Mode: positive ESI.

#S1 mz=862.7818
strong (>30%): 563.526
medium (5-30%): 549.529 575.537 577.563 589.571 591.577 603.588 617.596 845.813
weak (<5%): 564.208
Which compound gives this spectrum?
Ion formula C54H104NO6+; adduct and structure open. This scan alone may not settle the call. tR 68.0 min.

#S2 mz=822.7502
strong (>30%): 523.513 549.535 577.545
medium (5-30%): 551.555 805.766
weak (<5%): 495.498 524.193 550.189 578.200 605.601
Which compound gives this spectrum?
Ion formula C51H100NO6+; adduct and structure open. This scan alone may not settle the call. tR 67.4 min.

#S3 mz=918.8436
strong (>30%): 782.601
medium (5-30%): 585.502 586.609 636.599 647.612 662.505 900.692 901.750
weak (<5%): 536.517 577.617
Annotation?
Best ion formula, uncertain: C58H112NO6+. Much of the strong signal is not assigned to this ion. tR 67.6 min.

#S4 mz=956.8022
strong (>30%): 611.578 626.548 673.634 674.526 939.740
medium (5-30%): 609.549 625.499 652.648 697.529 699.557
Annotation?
Best ion formula, uncertain: C63H106NO5+. This scan alone may not settle the call. Estimated probability 0.72. tR 67.4 min.
Peak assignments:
- 699.557 = C47H73NO3+•
- 674.526 = C45H70O4+•
- 673.634 = C44H83NO3+•
- 626.548 = C41H72NO3+

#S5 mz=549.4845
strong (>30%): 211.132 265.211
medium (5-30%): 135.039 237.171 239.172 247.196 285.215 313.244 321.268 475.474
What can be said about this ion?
Best ion formula, uncertain: C35H65O4+. This scan alone may not settle the call. tR 67.4 min.

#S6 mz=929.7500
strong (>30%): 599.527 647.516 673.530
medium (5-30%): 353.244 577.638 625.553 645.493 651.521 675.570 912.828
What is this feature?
Ion formula C59H102NaO6+; adduct and structure open. This scan alone may not settle the call. tR 67.5 min.

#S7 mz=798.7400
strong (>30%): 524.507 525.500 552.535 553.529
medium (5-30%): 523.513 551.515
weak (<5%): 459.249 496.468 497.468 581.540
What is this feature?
Best ion formula, uncertain: C49H98NO6+. What was isolated is the M+2 isotope of that ion. tR 68.0 min.

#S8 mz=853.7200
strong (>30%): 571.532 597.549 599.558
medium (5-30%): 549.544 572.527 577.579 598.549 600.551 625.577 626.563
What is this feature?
Ion formula C53H98NaO6+; adduct and structure open. This scan alone may not settle the call. tR 67.6 min.

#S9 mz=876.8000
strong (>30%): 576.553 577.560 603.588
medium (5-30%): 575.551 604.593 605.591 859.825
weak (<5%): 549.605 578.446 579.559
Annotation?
Ion formula C55H106NO6+; adduct and structure open. This scan alone may not settle the call. tR 67.2 min.

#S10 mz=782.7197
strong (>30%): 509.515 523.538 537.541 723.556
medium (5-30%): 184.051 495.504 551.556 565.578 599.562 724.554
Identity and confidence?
Ion formula C48H96NO6+; adduct and structure open. This scan alone may not settle the call. tR 67.2 min.

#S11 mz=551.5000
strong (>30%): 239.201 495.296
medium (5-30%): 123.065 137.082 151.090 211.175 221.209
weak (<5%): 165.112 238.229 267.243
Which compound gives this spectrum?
Ion formula C35H67O4+; adduct and structure open. This scan alone may not settle the call. tR 67.9 min.

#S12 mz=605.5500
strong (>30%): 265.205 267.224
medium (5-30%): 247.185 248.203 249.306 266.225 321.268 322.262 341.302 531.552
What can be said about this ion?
Best ion formula, uncertain: C39H73O4+. This scan alone may not settle the call. tR 67.7 min.

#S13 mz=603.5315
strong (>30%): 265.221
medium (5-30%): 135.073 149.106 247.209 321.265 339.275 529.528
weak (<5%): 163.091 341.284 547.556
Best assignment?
Best ion formula, uncertain: C39H71O4+. This scan alone may not settle the call. Much of the strong signal is not assigned to this ion. tR 67.5 min.

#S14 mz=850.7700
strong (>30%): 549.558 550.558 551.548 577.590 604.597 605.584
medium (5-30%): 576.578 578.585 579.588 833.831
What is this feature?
Best ion formula, uncertain: C53H102NO6+. What was isolated is the M+2 isotope of that ion. tR 67.3 min.

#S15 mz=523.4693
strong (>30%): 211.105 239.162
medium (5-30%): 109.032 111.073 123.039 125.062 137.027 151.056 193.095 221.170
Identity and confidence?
Ion formula C33H63O4+; adduct and structure open. This scan alone may not settle the call. tR 67.7 min.

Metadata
Sample origin: Homo sapiens
Instrument: LTQ Orbitrap Velos
Preparation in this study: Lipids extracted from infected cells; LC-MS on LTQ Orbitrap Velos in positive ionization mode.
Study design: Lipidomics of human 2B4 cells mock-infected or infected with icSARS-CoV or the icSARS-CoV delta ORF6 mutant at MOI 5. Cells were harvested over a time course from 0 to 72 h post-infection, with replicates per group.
Strain: 2B4
Treatment: icSARS-CoV delta ORF6 mutant infection
Dose: MOI 5
Method: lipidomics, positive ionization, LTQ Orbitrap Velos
Time: 36 h post-infection
Material: cells
Study: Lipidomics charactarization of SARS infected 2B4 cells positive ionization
